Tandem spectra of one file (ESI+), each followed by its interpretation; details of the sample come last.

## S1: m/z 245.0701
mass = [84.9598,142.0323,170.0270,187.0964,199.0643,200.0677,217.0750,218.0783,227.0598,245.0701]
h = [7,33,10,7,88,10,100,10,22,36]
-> Likely metal adduct ion. Confidence 0.85. RT = 58 s

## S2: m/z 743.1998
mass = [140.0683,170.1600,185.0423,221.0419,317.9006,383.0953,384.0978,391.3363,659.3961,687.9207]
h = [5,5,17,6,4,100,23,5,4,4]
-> Best ion formula, uncertain: C30H40NaO20+. Confidence 0.90. RT = 59 s.
Annotated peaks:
- 185.0423 C6H10NaO5+
- 221.0419 C9H10NaO5+

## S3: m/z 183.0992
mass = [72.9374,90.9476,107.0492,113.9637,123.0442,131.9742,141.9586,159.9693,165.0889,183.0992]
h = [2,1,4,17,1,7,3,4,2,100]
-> Best ion formula, uncertain: C6H11N6O+. This scan alone may not settle the call. RT = 61 s

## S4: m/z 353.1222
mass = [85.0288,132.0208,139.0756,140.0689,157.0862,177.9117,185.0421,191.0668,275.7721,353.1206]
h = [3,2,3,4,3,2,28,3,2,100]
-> Tentatively COc1cc(CCO)ccc1OC1OC(CO)C(O)C(O)C1O or a related isomer (C15H22O8, [M+Na]+). This ion alone may not settle the call. Confidence 0.60. RT = 61 s.
Annotated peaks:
- 85.0288 C4H5O2+
- 139.0756 C8H11O2+
- 157.0862 C8H13O3+
- 185.0421 C6H10NaO5+
- 353.1206 precursor

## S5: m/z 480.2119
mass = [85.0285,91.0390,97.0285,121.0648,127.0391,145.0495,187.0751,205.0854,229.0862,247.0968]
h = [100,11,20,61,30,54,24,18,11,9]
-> Low-mass fragments fit 127.0391 C6H7O3+, 121.0648 C8H9O+, 97.0285 C5H5O2+, 91.0390 C3H7O3+, 85.0285 C4H5O2+. Formula candidates: C26H30N3O6+ (98% of fragment height). RT = 62 s

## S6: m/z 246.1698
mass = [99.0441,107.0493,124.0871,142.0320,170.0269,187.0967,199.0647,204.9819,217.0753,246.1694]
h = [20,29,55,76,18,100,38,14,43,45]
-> The ion is C12H24NO4+. RT = 63 s

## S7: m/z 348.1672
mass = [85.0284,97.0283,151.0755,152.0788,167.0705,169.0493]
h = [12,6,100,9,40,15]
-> Likely COc1cc(CCO)ccc1OC1OC(CO)C(O)C(O)C1O or a close isomer (C15H22O8, [M+NH4]+). Likely class: Organooxygen compounds. Confidence 0.77. RT = 64 s.
Possible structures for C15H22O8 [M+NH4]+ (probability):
- COc1cc(CCO)ccc1OC1OC(CO)C(O)C(O)C1O, p=0.11
- COc1cc(CCOC2OC(CO)C(O)C(O)C2O)ccc1O, p=0.08
- COc1ccc(CCO)cc1OC1OC(CO)C(O)C(O)C1O (in silico), p=0.03
- none of these, p=0.78
Annotated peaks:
- 85.0284 C4H5O2+
- 97.0283 C5H5O2+
- 151.0755 C9H11O2+
- 167.0705 C9H11O3+
- 169.0493 C8H9O4+

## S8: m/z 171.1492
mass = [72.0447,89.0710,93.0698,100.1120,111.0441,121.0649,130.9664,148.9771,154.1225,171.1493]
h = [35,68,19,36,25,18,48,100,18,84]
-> Ion C9H19N2O+, likely [M+H]+ of C9H18N2O; structure open. RT = 64 s

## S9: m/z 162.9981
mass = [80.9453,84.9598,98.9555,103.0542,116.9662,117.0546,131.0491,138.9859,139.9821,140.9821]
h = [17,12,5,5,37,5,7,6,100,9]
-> Likely inorganic or metal-containing ion. Confidence 0.80. RT = 64 s

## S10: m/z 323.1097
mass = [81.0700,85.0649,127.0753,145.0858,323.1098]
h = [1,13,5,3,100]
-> Tentatively Salidroside, OCC1OC(OCCc2ccc(O)cc2)C(O)C(O)C1O or a related isomer (C14H20O7, [M+Na]+). Likely class: Organooxygen compounds. This ion alone may not settle the call. Confidence 0.63. RT = 64 s.
Annotated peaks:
- 81.0700 C6H9+
- 85.0649 C5H9O+
- 127.0753 C7H11O2+
- 145.0858 C7H13O3+
- 323.1098 precursor

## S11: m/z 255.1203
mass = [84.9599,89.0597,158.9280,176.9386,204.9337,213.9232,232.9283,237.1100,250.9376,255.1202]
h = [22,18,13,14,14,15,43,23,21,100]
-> Likely inorganic or metal-containing ion. Confidence 0.80. RT = 65 s

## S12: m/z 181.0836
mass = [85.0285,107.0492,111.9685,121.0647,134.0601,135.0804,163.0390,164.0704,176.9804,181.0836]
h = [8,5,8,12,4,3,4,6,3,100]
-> Low-mass fragments fit 107.0492 C7H7O+, 85.0285 C4H5O2+. RT = 65 s

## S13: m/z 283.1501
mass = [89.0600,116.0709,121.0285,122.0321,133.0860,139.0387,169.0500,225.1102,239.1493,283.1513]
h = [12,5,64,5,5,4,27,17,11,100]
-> Best ion formula, uncertain: C13H24NaO5+. This spectrum alone may not be enough to confirm it. Confidence 0.66. RT = 65 s.
Annotated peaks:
- 89.0600 C4H9O2+
- 121.0285 C7H5O2+
- 133.0860 C6H13O3+
- 139.0387 C7H7O3+
- 225.1102 C10H18NaO4+ (C3H6O lost)
- 283.1513 precursor

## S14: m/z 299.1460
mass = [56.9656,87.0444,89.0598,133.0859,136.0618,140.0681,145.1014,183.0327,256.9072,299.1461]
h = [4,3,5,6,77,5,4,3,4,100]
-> Formula candidates: C11H19N6O4+ (56% of fragment height). If right, neutral C11H18N6O4, [M+H]+. If C11H19N6O4+: peaks explained: 136.0618 C5H6N5+, 133.0859 C6H13O3+, 89.0598 C4H9O2+, 87.0444 C4H7O2+. RT = 65 s

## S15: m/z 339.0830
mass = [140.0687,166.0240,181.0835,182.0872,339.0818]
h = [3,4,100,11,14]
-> Best ion formula, uncertain: C14H20KO7+. This ion alone may not settle the call. Much of the strong signal is not assigned to this ion. RT = 67 s

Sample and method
Sample origin: Mus musculus
MS platform: Q Exactive
Study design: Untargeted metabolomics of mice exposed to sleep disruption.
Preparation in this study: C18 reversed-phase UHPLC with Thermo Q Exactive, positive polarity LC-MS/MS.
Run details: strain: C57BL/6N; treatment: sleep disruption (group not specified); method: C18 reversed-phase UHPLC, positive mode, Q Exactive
Data set: ONR MouseStudy
